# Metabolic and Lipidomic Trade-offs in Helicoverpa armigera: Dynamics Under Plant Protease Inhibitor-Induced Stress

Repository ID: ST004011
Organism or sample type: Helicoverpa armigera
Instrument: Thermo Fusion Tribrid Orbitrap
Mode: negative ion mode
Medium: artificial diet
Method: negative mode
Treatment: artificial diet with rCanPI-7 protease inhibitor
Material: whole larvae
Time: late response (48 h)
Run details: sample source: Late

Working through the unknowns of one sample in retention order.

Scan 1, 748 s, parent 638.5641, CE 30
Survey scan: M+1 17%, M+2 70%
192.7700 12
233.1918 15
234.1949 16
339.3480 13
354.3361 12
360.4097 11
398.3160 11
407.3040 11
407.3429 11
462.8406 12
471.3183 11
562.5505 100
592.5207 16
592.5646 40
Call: Tentative composition C39H74NO5-. What was isolated is the M+2 isotope of that ion.

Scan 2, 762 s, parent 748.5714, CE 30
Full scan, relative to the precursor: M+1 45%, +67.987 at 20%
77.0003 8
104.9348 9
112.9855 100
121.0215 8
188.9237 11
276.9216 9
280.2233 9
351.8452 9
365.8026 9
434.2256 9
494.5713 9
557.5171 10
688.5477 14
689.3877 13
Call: Tentative composition C42H79NNaO8-. This ion alone may not settle the call. (p = 0.57).
Annotated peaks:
  688.5477: C40H75NNaO6- loss of C2H4O2
  557.5171: C34H69O5- loss of C8H10NNaO3
  112.9855: C2H2NaO4-
  77.0003: C3H2NaO-

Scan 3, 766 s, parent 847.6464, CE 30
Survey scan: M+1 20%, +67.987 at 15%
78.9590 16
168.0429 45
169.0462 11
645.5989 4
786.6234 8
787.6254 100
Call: A weak lead: SM 40:2;O3, C45H89N2O7P, [M+HCOO]-. What was isolated is the M+2 isotope of that ion. (p = 0.65)

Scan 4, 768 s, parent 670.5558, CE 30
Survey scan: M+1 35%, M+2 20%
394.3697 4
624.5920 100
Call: Likely inorganic or metal-containing ion. (p = 0.65)

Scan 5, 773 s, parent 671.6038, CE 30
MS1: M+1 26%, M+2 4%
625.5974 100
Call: Likely inorganic or metal-containing ion. (p = 0.65)

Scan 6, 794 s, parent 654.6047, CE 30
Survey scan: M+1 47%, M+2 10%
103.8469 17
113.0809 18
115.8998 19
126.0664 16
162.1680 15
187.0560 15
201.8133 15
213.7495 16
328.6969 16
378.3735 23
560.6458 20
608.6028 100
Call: Tentative composition C40H80NO5-.

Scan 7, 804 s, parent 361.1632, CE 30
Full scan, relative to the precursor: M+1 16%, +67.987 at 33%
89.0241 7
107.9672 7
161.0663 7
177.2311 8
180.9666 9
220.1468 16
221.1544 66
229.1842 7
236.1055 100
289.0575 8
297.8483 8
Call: Tentatively CC(C)(C)C1=CC(O)(CCC(=O)O)C=C(C(C)(C)C)C1=O (C17H26O4, [M-H+HCOONa]-). This ion alone may not settle the call. (p = 0.60).
Annotated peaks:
  236.1055: C13H16O4-•
  221.1544: C14H21O2- loss of C4H5NaO4
  220.1468: C14H20O2-•
  89.0241: C3H5O3-

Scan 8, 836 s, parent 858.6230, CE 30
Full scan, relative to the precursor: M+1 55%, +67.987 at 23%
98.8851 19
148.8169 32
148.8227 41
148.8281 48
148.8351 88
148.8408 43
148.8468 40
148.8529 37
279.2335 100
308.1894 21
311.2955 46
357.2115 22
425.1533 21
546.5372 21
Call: Likely the lipid PC 38:2 (C46H88NO8P, [M+HCOO]-). Much of the strong signal is not assigned to this ion.

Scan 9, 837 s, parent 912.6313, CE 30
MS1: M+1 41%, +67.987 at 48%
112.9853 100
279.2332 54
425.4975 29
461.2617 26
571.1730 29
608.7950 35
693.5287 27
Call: Tentative composition C48H92NNaO11P-. This ion alone may not settle the call. (p = 0.76).
Annotated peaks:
  279.2332: C18H31O2-
  112.9853: C2H2NaO4-

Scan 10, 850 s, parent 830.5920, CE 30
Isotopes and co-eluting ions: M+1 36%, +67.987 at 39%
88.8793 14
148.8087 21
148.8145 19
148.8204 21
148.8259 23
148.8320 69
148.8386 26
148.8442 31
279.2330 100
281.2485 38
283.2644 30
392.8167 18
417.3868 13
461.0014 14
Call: Composition C45H85NO10P-; not identified further. A better scan would help confirm this. Much of the strong signal is not assigned to this ion.

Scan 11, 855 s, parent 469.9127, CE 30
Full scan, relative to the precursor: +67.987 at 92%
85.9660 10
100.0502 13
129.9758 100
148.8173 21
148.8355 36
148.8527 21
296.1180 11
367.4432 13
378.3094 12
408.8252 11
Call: Likely inorganic or metal-containing ion. (p = 0.80)

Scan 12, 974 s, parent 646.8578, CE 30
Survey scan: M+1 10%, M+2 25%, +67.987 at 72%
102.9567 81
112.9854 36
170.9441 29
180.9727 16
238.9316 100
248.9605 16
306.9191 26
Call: Likely inorganic or metal-containing ion. (p = 0.80)

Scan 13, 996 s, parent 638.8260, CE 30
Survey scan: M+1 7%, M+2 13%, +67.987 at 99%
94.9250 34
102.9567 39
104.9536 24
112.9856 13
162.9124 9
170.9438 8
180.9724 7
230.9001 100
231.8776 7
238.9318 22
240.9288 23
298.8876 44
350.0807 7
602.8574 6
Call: Likely inorganic or metal-containing ion. (p = 0.80)

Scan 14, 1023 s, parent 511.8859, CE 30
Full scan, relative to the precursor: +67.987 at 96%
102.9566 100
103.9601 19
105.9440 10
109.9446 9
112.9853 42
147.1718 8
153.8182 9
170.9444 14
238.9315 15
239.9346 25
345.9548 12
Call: Likely inorganic or metal-containing ion. (p = 0.80)

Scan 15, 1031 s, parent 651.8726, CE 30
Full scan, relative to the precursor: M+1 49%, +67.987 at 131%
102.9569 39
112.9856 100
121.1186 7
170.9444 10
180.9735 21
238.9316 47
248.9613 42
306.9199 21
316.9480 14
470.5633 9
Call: Likely inorganic or metal-containing ion. (p = 0.80)

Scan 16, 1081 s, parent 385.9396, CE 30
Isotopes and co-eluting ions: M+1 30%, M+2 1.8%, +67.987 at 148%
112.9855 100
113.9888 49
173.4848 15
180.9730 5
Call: Likely inorganic or metal-containing ion. (p = 0.80)
